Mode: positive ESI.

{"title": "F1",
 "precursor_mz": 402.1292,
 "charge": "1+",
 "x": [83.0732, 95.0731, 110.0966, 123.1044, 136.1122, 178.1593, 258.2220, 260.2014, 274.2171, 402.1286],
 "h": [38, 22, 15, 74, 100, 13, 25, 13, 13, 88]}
Candidate ion formulas, none certain: C19H20N3O7+, score 0.36. Low-mass fragments fit 136.1122 C9H14N+, 110.0966 C7H12N+. tR 7.1 min.

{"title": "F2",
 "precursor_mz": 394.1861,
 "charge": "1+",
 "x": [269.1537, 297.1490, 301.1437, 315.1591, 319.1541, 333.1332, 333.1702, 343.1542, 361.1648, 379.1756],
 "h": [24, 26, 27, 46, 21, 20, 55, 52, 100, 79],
 "label": ["C18H21O2+", "C19H21O3+ loss of CH7NO4", "C18H21O4+ loss of C2H7NO3", "C19H23O4+ loss of CH5NO3", "C18H23O5+ loss of C2H5NO2", "C18H21O6+ loss of C2H7NO", "C19H25O5+ loss of CH3NO2", "", "", ""]}
Best ion formula, uncertain: C20H28NO7+. tR 6.5 min.

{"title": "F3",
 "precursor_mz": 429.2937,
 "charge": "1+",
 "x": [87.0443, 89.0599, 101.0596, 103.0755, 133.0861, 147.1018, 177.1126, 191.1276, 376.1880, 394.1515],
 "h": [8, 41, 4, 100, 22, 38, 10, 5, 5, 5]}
Low-mass fragments fit 147.1018 C7H15O3+, 133.0861 C6H13O3+, 103.0755 C5H11O2+, 89.0599 C4H9O2+, 87.0443 C4H7O2+. Commonly read as 133.0861 (polyethylene glycol unit), 89.0599 (polyethylene glycol unit), though other structures fit. tR 6.4 min.

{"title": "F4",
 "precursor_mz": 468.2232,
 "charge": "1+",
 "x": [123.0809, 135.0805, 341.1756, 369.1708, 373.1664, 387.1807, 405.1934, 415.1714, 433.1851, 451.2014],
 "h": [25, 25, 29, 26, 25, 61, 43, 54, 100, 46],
 "label": ["C8H11O+", "C9H11O+", "C21H25O4+", "C22H25O5+ loss of CH9NO4", "", "C22H27O6+ loss of CH7NO3", "", "", "C23H29O8+ loss of H2O + NH3", ""]}
Ion C23H34NO9+, likely [M+NH4]+ of C23H30O9; structure open. tR 6.4 min.

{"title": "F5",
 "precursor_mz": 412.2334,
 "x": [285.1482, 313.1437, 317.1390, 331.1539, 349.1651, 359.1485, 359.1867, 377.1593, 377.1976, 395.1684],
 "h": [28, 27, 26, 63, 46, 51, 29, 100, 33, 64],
 "label": ["C18H21O3+", "C19H21O4+ loss of C2H13NO3", "C18H21O5+ loss of C3H13NO2", "C19H23O5+ loss of C2H11NO2", "C19H25O6+ loss of C2H9NO", "", "C21H27O5+ loss of 2 H2O + NH3", "", "", ""]}
Ion C21H34NO7+, likely [M+NH4]+ of C21H30O7; structure open. tR 6.4 min.

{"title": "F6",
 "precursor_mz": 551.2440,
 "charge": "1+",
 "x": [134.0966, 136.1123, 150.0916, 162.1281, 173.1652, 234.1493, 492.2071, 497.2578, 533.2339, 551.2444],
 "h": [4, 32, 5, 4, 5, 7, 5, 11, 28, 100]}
Candidate ion formulas, none certain: C29H41Cl2N2O4+, score 0.32. Neutral losses: H2O to 533.2339. Low-mass fragments fit 173.1652 C9H21N2O+, 162.1281 C11H16N+, 150.0916 C9H12NO+, 136.1123 C9H14N+, 134.0966 C9H12N+. tR 7.1 min.

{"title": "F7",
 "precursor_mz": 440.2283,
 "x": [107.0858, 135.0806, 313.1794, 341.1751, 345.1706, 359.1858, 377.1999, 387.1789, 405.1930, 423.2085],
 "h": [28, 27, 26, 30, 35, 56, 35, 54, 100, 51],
 "label": ["C8H11+", "C9H11O+", "C20H25O3+", "C21H25O4+ loss of CH9NO4", "C20H25O5+ loss of C2H9NO3", "C21H27O5+ loss of CH7NO3", "", "", "", ""]}
Ion C22H34NO8+, likely [M+NH4]+ of C22H30O8; structure open. tR 7.0 min.

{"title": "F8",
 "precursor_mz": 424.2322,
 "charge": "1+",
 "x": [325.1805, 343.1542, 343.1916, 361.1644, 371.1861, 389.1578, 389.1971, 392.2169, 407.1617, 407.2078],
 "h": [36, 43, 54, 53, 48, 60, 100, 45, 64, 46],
 "label": ["C21H25O3+ loss of CH9NO4", "C20H23O5+ loss of C2H11NO2", "C21H27O4+ loss of CH7NO3", "C20H25O6+ loss of C2H9NO", "C22H27O5+ loss of 2 H2O + NH3", "", "C22H29O6+ loss of H2O + NH3", "", "", "C22H31O7+ loss of NH3"]}
Ion C22H34NO7+, likely [M+NH4]+ of C22H30O7; structure open. tR 7.1 min.

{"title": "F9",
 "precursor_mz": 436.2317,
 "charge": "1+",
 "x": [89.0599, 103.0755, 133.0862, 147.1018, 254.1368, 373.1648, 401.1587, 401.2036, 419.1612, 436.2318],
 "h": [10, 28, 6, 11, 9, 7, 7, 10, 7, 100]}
Low-mass fragments fit 147.1018 C7H15O3+, 133.0862 C6H13O3+, 103.0755 C5H11O2+, 89.0599 C4H9O2+. Commonly read as 133.0862 (polyethylene glycol unit), 89.0599 (polyethylene glycol unit), though other structures fit. tR 6.8 min.

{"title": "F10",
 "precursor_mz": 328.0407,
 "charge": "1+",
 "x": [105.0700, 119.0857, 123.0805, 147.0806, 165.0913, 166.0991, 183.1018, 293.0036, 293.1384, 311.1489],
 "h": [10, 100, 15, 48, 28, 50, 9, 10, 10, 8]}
Candidate ion formulas, none certain: C14H15ClNO4S+, score 0.44. Low-mass fragments fit 123.0805 C8H11O+, 119.0857 C9H11+, 105.0700 C8H9+. tR 6.8 min.

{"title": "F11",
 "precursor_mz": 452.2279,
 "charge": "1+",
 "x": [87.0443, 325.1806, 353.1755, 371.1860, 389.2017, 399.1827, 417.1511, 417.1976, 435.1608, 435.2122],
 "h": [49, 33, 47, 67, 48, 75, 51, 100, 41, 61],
 "label": ["C4H7O2+", "C21H25O3+", "C22H25O4+ loss of CH9NO4", "C22H27O5+ loss of CH7NO3", "", "", "", "", "", ""]}
Ion C23H34NO8+, likely [M+NH4]+ of C23H30O8; structure open. tR 6.4 min.

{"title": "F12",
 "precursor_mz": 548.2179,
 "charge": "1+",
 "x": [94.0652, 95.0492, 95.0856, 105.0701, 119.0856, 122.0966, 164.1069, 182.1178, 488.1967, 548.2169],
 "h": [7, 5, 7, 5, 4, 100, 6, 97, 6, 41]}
Candidate ion formulas, none certain: C20H38NO16+, score 0.49; C24H40NO9P2+, score 0.38; C33H30N3O5+, score 0.09. Low-mass fragments fit 164.1069 C10H14NO+, 122.0966 C8H12N+, 105.0701 C8H9+, 95.0856 C7H11+, 94.0652 C6H8N+. tR 7.4 min.

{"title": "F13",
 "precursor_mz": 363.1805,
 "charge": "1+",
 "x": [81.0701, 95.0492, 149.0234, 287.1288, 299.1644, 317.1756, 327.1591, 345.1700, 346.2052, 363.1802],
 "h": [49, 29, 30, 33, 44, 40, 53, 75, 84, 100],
 "label": ["C6H9+", "C6H7O+", "C8H5O3+", "C17H19O4+ loss of C3H8O2", "C19H23O3+ loss of CH2O2 + H2O", "C19H25O4+ loss of CH2O2", "C20H23O4+ loss of 2 H2O", "C20H25O5+ loss of H2O", "", "C20H27O6+ precursor"]}
Ion C20H27O6+, likely [M+H]+ of C20H26O6; structure open. tR 6.4 min.

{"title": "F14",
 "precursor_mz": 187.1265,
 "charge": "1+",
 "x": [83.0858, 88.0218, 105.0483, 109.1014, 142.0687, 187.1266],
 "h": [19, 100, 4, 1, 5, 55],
 "label": ["C6H11+", "C3H6NS+ loss of C6H13N", "", "", "C7H12NS+ loss of C2H7N", "C9H19N2S+ precursor"]}
Best ion formula, uncertain: C9H19N2S+. tR 7.2 min.

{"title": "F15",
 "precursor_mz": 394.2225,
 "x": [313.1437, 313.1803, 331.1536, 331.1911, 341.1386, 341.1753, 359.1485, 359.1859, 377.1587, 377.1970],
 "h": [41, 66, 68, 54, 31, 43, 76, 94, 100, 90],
 "label": ["C19H21O4+ loss of C2H11NO2", "C20H25O3+ loss of CH7NO3", "C19H23O5+ loss of C2H9NO", "C20H27O4+ loss of CH5NO2", "", "C21H25O4+ loss of 2 H2O + NH3", "", "C21H27O5+ loss of H2O + NH3", "", "C21H29O6+ loss of NH3"]}
Ion C21H32NO6+, likely [M+NH4]+ of C21H28O6; structure open. tR 6.9 min.

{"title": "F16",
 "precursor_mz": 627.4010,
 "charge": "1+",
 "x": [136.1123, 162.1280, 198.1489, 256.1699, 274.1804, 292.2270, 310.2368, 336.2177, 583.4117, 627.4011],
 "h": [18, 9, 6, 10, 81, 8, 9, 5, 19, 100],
 "label": ["C9H14N+", "C11H16N+", "C11H20NO2+", "C17H22NO+", "C17H24NO2+", "C18H30NO2+", "", "C19H30NO4+", "C35H55N2O5+ loss of CO2", "C36H55N2O7+ precursor"]}
Ion C36H55N2O7+, likely [M+H]+ of C36H54N2O7; structure open. tR 7.3 min.

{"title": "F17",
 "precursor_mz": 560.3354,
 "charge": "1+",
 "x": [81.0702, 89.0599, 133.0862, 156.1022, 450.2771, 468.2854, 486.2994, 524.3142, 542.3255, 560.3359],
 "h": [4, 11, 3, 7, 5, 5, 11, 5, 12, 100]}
Candidate ion formulas, none certain: C28H51NO8P+, score 0.86. The first would be C28H50NO8P as [M+H]+. Under C28H51NO8P+: fragment formulas: 542.3255 C28H49NO7P+, 524.3142 C28H47NO6P+, 486.2994 C25H45NO6P+, 450.2771 C25H41NO4P+, 156.1022 C8H14NO2+, 81.0702 C6H9+. Neutral losses: H2O to 542.3255, 2 H2O to 524.3142. tR 7.3 min.

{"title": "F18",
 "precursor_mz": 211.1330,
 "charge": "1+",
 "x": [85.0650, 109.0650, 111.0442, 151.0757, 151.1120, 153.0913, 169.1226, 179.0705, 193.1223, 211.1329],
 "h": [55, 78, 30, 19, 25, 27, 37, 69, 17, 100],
 "label": ["C5H9O+", "C7H9O+", "C6H7O2+", "C9H11O2+ loss of C3H8O", "C10H15O+ loss of C2H4O2", "C9H13O2+ loss of C3H6O", "C10H17O2+ loss of C2H2O", "", "C12H17O2+ loss of H2O", "C12H19O3+ precursor"]}
Ion C12H19O3+, likely [M+H]+ of C12H18O3; structure open. tR 7.3 min.

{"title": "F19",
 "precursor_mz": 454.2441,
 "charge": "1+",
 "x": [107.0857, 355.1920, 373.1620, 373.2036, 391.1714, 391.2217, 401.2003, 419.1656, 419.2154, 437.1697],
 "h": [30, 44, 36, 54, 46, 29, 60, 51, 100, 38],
 "label": ["C8H11+", "", "", "", "", "", "", "", "", ""]}
The ion is C23H36NO8+. tR 6.9 min.

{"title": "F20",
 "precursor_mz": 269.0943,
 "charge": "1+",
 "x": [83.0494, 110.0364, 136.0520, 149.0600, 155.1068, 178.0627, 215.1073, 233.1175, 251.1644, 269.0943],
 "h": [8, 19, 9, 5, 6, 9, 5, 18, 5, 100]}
Candidate ion formulas, none certain: C14H18ClO3+, score 0.21. Neutral losses: HCl to 233.1175. Low-mass fragments fit 155.1068 C9H15O2+, 83.0494 C5H7O+. tR 7.4 min.

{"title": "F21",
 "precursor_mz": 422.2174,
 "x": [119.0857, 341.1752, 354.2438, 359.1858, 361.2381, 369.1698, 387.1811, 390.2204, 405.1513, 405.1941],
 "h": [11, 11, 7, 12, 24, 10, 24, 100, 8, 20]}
Ion C22H32NO7+, likely [M+NH4]+ of C22H28O7; structure open. Much of the strong signal is not assigned to this ion. tR 7.0 min.

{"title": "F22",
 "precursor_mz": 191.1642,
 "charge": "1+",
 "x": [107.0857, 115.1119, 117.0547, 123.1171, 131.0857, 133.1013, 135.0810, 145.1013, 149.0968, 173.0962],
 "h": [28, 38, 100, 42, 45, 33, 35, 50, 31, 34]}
Best ion formula, uncertain: C10H23O3+. This scan alone may not settle the call. tR 6.8 min.

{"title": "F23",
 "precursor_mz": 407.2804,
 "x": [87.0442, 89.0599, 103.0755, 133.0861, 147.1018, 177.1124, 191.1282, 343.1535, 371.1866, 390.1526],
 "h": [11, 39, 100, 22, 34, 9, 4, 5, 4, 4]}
Candidate ion formulas, none certain: C24H39O5+, score 0.22. Low-mass fragments fit 147.1018 C7H15O3+, 133.0861 C6H13O3+, 103.0755 C5H11O2+, 89.0599 C4H9O2+, 87.0442 C4H7O2+. Commonly read as 133.0861 (polyethylene glycol unit), 89.0599 (polyethylene glycol unit), though other structures fit. tR 6.3 min.

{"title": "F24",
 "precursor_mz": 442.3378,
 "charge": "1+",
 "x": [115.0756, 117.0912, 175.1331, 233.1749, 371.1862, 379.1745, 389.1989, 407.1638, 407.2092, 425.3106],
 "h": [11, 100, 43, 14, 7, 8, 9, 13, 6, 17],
 "label": ["C6H11O2+", "C6H13O2+", "C9H19O3+", "C12H25O4+", "", "", "", "", "", "C21H45O8+ loss of NH3"]}
Likely PPG (7), CC(O)COC(C)COC(C)COC(C)COC(C)COC(C)COC(C)CO or a close isomer (C21H44O8, [M+NH4]+). Class: Organooxygen compounds. This scan alone may not settle the call. tR 6.9 min.
Structure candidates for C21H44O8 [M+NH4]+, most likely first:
PPG (7), CC(O)COC(C)COC(C)COC(C)COC(C)COC(C)COC(C)CO (15%)
none of these (85%)

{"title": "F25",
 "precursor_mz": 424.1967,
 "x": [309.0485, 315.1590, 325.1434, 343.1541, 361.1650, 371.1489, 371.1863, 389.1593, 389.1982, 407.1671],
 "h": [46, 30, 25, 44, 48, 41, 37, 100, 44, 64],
 "label": ["", "C19H23O4+", "C20H21O4+ loss of CH9NO4", "C20H23O5+ loss of CH7NO3", "C20H25O6+ loss of CH5NO2", "C21H23O6+ loss of 2 H2O + NH3", "", "C21H25O7+ loss of H2O + NH3", "", ""]}
Ion C21H30NO8+, likely [M+NH4]+ of C21H26O8; structure open. tR 6.3 min.

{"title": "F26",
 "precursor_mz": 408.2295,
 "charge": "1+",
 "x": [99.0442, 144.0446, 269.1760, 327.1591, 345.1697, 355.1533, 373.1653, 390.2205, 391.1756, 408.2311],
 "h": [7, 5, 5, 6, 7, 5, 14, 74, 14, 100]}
Candidate ion formulas, none certain: C22H35NO4P+, score 0.12. Low-mass fragments fit 99.0442 C5H7O2+. tR 6.6 min.

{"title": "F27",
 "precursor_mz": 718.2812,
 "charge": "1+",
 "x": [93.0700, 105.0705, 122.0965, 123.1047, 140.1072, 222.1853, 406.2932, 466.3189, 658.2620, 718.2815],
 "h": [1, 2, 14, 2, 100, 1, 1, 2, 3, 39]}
Low-mass fragments fit 140.1072 C8H14NO+, 122.0965 C8H12N+. tR 7.3 min.

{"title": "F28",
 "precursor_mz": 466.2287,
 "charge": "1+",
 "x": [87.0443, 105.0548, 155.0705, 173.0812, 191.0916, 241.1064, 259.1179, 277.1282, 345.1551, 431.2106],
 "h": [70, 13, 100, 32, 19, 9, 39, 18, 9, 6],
 "label": ["C4H7O2+", "C4H9O3+", "C8H11O3+", "C8H13O4+", "C8H15O5+", "C12H17O5+", "C12H19O6+", "C12H21O7+", "C16H25O8+", ""]}
[M+NH4]+ of C20H32O11, probably CC(O)CC(=O)OC(C)CC(=O)OC(C)CC(=O)OC(C)CC(=O)OC(C)CC(=O)O. Class: Carboxylic acids and derivatives. tR 7.1 min.
Structure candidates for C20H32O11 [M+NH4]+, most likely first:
CC(O)CC(=O)OC(C)CC(=O)OC(C)CC(=O)OC(C)CC(=O)OC(C)CC(=O)O (72%)
none of these (28%)

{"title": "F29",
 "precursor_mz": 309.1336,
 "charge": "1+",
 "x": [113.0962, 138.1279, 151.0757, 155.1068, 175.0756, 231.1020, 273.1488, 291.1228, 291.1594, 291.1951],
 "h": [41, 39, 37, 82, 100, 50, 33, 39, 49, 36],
 "label": ["C7H13O+", "", "C9H11O2+", "C9H15O2+", "C11H11O2+", "C14H15O3+ loss of C2H6O3", "", "C16H19O5+ loss of H2O", "", ""]}
Ion C16H21O6+, likely [M+H]+ of C16H20O6; structure open. tR 7.3 min.

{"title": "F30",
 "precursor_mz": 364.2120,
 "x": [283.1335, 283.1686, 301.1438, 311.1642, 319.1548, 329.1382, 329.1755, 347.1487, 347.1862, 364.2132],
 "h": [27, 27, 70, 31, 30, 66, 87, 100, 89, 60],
 "label": ["C18H19O3+ loss of C2H11NO2", "C19H23O2+ loss of CH7NO3", "C18H21O4+ loss of C2H9NO", "C20H23O3+ loss of 2 H2O + NH3", "C18H23O5+ loss of C2H7N", "", "C20H25O4+ loss of H2O + NH3", "", "C20H27O5+ loss of NH3", "C20H30NO5+ precursor"]}
Ion C20H30NO5+, likely [M+NH4]+ of C20H26O5; structure open. tR 6.9 min.

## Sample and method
Source given for the study: Ocean Environmental Samples
Mass spectrometer: Q Exactive
Study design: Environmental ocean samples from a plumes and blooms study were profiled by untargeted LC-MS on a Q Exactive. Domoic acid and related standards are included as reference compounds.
Method: Q Exactive LC-MS
Data set: 220420 PlumesBlooms EnvMetabOrbi
Tags: Ocean
MassIVE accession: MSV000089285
